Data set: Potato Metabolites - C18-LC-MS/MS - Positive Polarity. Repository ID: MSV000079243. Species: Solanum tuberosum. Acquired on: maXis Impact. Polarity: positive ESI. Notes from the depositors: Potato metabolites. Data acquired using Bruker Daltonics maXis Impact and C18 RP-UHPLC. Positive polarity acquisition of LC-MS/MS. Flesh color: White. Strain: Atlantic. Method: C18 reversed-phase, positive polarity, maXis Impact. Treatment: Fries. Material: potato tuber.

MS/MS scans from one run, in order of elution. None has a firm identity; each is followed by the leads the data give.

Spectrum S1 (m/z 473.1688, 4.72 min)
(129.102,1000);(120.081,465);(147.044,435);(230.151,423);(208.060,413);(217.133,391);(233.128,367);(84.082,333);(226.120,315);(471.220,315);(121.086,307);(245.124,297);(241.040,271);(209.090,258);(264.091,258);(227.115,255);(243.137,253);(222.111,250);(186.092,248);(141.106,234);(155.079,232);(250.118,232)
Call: Low-mass fragments fit 121.086 C5H13O3+, 120.081 C8H10N+, 84.082 C5H10N+.

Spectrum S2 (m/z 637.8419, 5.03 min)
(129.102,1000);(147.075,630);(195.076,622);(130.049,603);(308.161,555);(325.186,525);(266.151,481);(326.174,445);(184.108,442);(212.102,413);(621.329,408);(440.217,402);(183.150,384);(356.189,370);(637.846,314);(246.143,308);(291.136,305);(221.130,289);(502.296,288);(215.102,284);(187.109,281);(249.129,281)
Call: Low-mass fragments fit 147.075 C5H11N2O3+.

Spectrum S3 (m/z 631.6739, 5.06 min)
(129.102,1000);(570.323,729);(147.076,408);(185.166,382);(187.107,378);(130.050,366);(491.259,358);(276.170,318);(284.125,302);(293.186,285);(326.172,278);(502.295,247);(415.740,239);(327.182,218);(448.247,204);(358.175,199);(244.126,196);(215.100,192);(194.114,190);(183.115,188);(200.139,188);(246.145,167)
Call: Low-mass fragments fit 147.076 C5H11N2O3+, 130.050 C5H8NO3+.

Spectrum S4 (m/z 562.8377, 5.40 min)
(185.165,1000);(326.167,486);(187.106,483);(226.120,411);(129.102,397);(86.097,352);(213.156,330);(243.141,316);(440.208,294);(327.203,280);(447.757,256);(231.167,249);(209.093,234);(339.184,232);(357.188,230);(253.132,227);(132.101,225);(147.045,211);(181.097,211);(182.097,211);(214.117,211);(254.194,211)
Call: Low-mass fragments fit 86.097 C5H12N+.

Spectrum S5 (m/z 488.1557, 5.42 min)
(137.060,1000) C8H9O2+;(305.080,875) C19H13O4+;(337.109,338);(306.086,300);(325.107,283) C19H17O5+;(290.059,269) C18H10O4+•;(262.060,261) C17H10O3+•;(201.053,257) C12H9O3+;(188.095,223);(263.072,211);(251.137,204);(283.143,204) C14H21NO5+•;(331.128,204) C14H21NO8+•;(249.098,201) C10H17O7+;(485.235,197);(277.083,192);(287.076,182) C12H15O8+;(309.109,182);(281.131,180) C22H17+;(304.082,173) C15H14NO6+;(163.074,170);(139.047,166)
Call: C24H26NO10+; most likely C24H25NO10 as [M+H]+. No structure assigned. (p = 0.76)

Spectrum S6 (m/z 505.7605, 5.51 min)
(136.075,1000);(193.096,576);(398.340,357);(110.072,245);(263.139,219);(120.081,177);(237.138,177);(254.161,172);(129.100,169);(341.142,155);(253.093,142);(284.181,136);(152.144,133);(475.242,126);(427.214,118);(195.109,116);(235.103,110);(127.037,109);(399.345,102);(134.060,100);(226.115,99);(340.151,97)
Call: Low-mass fragments fit 152.144 C10H18N+, 120.081 C8H10N+.

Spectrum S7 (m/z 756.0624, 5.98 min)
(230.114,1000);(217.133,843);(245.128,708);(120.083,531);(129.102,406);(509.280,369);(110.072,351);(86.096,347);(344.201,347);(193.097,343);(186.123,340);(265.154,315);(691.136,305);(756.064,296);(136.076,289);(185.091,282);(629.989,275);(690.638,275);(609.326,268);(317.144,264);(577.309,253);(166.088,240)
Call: Low-mass fragments fit 136.076 C8H10NO+, 86.096 C5H12N+.

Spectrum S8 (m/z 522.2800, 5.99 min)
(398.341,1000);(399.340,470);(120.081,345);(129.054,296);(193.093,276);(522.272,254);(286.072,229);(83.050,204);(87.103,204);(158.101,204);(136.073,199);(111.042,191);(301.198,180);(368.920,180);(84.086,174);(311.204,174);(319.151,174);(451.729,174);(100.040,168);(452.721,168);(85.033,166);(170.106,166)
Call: Low-mass fragments fit 120.081 C8H10N+, 100.040 C4H6NO2+, 83.050 C5H7O+.

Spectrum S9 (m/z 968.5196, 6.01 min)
(968.526,1000) precursor;(204.089,365);(502.262,357);(138.056,328) C7H8NO2+;(129.101,311);(168.063,263);(159.088,250);(549.307,231);(778.402,222) C40H60NO14+;(314.132,207) C22H18O2+•;(343.160,198) C13H27O10+;(230.111,194);(299.207,172);(226.156,165);(616.337,163) C30H50NO12+;(126.055,159) C6H8NO2+;(127.037,150);(615.346,150);(317.144,144) C11H25O10+;(133.088,137) C9H11N+•;(177.057,135) C13H7N+•;(489.281,126)
Call: Best ion formula, uncertain: C49H78NO18+. (p = 0.60)

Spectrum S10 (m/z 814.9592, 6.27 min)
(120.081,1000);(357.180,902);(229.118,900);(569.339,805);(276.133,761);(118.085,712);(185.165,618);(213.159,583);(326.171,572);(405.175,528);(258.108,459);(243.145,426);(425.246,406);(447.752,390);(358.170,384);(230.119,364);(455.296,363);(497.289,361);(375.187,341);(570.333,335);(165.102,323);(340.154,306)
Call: Low-mass fragments fit 120.081 C8H10N+, 118.085 C5H12NO2+.

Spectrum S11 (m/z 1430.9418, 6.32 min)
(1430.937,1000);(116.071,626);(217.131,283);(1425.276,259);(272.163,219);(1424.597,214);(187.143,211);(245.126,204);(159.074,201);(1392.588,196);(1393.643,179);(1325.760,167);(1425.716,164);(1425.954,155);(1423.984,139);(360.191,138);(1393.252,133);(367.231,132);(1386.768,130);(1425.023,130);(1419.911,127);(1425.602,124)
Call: Low-mass fragments fit 116.071 C5H10NO2+.

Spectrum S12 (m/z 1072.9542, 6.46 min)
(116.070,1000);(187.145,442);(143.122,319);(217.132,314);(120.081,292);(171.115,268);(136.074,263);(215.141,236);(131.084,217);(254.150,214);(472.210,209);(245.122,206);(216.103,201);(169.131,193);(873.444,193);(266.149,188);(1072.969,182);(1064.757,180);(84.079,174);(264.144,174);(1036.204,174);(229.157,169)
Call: Low-mass fragments fit 120.081 C8H10N+, 116.070 C5H10NO2+.

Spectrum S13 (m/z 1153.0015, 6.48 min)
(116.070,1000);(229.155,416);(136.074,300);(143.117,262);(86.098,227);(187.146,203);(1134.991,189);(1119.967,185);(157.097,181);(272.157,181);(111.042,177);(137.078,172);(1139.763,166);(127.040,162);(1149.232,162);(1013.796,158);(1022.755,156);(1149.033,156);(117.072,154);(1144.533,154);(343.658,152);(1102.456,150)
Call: Losses from the precursor: H2O to 1134.991. Low-mass fragments fit 116.070 C5H10NO2+.

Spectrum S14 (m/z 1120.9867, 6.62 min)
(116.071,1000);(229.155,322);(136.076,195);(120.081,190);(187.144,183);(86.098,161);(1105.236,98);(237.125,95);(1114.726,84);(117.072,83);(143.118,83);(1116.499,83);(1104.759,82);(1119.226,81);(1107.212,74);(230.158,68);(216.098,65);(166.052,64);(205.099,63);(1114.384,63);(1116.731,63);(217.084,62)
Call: Low-mass fragments fit 120.081 C8H10N+, 116.071 C5H10NO2+, 86.098 C5H12N+.

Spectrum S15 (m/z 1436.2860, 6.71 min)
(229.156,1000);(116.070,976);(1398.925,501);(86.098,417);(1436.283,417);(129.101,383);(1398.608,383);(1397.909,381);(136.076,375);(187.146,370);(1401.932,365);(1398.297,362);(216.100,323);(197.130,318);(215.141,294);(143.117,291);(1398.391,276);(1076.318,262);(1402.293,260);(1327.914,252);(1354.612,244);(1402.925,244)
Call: Losses from the precursor: H2S to 1402.293. Low-mass fragments fit 116.070 C5H10NO2+.

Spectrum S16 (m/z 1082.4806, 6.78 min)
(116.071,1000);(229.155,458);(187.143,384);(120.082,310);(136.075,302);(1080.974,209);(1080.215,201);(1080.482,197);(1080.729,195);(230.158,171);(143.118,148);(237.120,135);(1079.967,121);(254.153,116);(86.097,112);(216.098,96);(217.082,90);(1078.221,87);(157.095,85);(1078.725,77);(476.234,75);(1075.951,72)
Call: Low-mass fragments fit 143.118 C7H15N2O+, 116.071 C5H10NO2+, 86.097 C5H12N+.

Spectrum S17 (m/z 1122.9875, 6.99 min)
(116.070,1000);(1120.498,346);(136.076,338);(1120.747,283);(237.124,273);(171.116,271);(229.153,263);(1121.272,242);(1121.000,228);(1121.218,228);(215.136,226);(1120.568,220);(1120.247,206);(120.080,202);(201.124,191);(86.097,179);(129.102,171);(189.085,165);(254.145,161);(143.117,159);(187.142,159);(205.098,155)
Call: Low-mass fragments fit 136.076 C8H10NO+, 116.070 C5H10NO2+, 86.097 C5H12N+.

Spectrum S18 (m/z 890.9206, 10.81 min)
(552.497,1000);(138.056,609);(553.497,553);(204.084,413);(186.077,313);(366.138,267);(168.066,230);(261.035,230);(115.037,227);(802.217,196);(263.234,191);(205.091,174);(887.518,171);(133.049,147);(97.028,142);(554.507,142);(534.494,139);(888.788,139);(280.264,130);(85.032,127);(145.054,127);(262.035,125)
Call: Low-mass fragments fit 138.056 C7H8NO2+.
